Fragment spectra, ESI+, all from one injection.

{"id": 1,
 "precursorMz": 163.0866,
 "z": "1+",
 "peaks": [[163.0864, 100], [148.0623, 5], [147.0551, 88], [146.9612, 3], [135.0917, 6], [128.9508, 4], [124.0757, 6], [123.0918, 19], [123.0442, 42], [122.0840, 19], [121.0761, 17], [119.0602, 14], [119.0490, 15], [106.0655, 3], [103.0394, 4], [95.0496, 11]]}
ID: C9H11N2O+; most likely C9H10N2O as [M+H]+. No structure assigned. Observed at 0.4 min.
Assigned peaks: 95.0496 C6H7O+ | 119.0490 C8H7O+ | 119.0602 C7H7N2+ | 121.0761 C7H9N2+ | 122.0840 C7H10N2+• | 124.0757 C7H10NO+ | 135.0917 C8H11N2+ | 147.0551 C8H7N2O+ | 163.0864 C9H11N2O+ (precursor)

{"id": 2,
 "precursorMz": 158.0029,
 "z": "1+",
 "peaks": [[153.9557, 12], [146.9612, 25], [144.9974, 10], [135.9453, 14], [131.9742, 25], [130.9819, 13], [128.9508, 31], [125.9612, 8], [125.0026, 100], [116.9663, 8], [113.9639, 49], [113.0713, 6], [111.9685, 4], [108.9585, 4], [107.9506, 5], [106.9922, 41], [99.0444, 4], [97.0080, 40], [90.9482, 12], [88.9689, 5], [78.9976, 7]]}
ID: Reads as inorganic or metal-containing ion. Observed at 0.4 min.

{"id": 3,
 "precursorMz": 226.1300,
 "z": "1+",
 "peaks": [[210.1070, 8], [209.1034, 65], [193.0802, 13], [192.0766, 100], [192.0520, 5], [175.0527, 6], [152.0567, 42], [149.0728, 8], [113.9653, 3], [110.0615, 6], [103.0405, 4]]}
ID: Tentative composition C9H16N5O2+. Much of the strong signal is not assigned to this ion. Observed at 0.5 min.

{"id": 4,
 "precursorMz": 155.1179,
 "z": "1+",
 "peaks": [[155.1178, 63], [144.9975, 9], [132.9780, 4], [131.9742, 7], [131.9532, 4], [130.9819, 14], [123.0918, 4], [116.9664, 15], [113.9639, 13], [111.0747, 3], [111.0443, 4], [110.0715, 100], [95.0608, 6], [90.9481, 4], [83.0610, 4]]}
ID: C8H15N2O+; most likely C8H14N2O as [M+H]+. No structure assigned. Observed at 0.5 min.

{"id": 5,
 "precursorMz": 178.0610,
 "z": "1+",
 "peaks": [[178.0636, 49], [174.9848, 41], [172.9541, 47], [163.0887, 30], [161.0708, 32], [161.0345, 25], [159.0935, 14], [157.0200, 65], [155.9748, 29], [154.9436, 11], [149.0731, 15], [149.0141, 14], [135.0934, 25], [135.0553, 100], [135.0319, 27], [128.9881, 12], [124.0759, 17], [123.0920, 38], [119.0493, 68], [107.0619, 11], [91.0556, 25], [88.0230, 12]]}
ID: C8H8N3O2+; most likely C8H7N3O2 as [M+H]+. No structure assigned. Observed at 0.5 min.

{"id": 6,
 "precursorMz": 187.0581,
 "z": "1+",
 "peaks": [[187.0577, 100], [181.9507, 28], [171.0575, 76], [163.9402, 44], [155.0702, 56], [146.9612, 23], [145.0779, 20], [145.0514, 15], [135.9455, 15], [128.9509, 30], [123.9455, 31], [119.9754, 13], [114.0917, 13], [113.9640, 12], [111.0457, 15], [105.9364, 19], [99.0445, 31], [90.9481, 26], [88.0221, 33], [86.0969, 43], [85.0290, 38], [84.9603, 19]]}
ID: Not annotated. Observed at 0.5 min.

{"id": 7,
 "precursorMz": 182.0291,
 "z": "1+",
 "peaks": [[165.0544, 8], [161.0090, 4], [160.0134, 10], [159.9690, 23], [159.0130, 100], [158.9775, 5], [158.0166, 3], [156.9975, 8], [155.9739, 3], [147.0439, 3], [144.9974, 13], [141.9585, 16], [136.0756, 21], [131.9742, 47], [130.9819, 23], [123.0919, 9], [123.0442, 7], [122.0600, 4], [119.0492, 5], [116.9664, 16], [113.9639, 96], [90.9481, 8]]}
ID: By mass alone: 123.0442 C7H7O2+. Observed at 0.5 min.

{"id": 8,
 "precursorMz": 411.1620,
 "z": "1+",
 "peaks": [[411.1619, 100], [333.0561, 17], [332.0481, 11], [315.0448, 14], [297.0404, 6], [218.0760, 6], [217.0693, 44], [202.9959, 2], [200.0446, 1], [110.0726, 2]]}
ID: [M+Na]+ of C18H28O9; best candidate, uncertain: 1,4,7,14,17-pentaoxacyclotricosane-8,13,18,23-tetrone, O=C1CCCCC(=O)OCCOC(=O)CCCCC(=O)OCCOCCO1. This ion alone may not settle the call. Observed at 0.5 min.
Assigned peaks: 217.0693 C7H14NaO6+ | 411.1619 C18H28NaO9+ (precursor)

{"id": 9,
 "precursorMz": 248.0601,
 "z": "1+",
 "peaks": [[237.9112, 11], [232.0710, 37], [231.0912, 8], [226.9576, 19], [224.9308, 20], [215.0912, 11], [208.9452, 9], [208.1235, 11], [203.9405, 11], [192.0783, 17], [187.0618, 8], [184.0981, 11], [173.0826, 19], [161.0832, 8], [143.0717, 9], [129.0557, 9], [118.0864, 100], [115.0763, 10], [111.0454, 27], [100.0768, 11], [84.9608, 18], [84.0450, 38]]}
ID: By mass alone: 173.0826 C9H9N4+, 118.0864 C5H12NO2+, 115.0763 C6H11O2+, 84.0450 C4H6NO+. Commonly read as 84.0450 (glutamate or glutamine fragment), though other structures fit. Observed at 0.5 min.

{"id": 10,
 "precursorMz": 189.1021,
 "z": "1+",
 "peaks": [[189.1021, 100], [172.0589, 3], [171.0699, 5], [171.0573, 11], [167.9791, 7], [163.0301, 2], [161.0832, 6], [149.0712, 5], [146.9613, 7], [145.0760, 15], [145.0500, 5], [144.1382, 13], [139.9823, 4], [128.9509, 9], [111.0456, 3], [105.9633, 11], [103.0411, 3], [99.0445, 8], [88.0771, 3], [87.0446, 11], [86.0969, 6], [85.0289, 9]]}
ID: C11H13N2O+; most likely C11H12N2O as [M+H]+. No structure assigned. Observed at 0.5 min.

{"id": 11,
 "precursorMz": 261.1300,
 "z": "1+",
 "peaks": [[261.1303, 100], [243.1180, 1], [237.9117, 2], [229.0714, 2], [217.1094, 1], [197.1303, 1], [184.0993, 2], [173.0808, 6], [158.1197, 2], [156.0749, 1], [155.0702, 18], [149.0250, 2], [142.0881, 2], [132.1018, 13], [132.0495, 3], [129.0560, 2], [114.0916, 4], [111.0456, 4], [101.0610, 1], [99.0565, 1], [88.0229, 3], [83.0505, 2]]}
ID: Composition C10H22NaO6+; not identified further. This ion alone may not settle the call. Observed at 0.6 min.

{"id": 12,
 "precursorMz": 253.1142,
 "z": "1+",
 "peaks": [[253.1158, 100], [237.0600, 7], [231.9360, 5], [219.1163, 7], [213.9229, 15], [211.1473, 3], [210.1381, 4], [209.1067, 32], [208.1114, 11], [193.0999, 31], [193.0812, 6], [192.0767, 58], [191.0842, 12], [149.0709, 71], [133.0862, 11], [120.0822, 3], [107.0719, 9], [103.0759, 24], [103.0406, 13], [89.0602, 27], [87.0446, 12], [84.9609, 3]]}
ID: No annotation. Observed at 0.6 min.

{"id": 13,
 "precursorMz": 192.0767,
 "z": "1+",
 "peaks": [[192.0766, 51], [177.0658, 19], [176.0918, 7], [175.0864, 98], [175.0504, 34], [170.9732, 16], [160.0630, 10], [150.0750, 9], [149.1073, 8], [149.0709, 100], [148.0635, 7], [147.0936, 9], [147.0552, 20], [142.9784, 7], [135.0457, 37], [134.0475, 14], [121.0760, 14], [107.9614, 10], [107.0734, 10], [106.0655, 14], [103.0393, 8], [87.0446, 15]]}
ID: C9H10N3O2+; most likely C9H9N3O2 as [M+H]+. No structure assigned. Observed at 0.6 min.
Assigned peaks: 87.0446 C4H7O2+ | 106.0655 C7H8N+ | 107.0734 C7H9N+• | 121.0760 C7H9N2+ | 134.0475 C7H6N2O+• | 147.0552 C8H7N2O+ | 149.0709 C8H9N2O+ | 175.0504 C9H7N2O2+ | 192.0766 C9H10N3O2+ (precursor)

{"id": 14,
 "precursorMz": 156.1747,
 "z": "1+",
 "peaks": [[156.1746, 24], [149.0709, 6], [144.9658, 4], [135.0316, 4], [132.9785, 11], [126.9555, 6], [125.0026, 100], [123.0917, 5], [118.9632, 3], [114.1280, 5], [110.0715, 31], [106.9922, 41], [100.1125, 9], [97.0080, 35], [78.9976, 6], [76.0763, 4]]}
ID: Composition C10H22N+; not identified further. Much of the strong signal is not assigned to this ion. Observed at 0.6 min.

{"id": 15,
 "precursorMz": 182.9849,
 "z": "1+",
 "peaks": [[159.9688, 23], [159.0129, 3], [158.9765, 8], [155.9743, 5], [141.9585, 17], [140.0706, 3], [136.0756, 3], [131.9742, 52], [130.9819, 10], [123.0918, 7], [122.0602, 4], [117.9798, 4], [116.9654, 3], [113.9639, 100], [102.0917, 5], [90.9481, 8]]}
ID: Reads as inorganic or metal-containing ion. Observed at 0.6 min.

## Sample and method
Organism or sample type: Homo sapiens
Acquired on: Q Exactive
Study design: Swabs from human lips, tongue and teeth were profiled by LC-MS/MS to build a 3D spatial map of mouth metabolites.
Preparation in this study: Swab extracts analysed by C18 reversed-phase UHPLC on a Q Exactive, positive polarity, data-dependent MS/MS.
Material: mouth swab
Method: C18 RP-UHPLC, Q Exactive, positive mode
Title: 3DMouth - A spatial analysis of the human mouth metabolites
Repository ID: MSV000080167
